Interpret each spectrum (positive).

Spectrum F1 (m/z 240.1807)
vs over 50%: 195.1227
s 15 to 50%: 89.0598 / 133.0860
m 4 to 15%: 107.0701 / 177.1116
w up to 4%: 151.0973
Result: Small ions: 107.0701 C4H11O3+. Elutes at 0.7 min.

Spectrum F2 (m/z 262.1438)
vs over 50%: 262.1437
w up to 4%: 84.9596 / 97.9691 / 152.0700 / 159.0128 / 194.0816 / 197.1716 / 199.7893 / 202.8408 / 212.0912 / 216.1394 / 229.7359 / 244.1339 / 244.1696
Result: No annotation. Elutes at 0.8 min.

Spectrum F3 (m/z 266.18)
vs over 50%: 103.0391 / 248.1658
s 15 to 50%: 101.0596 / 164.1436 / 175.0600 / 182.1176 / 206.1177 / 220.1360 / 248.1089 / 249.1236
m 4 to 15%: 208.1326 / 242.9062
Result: Unassigned. Elutes at 0.7 min.

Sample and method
Source given for the study: environmental samples
Instrument: Q Exactive
This injection: setting: coral reef; material: coral reef seawater dissolved organic matter; extract: PPL solid phase extraction
Dataset: Coral Reef DOM - HRAMP
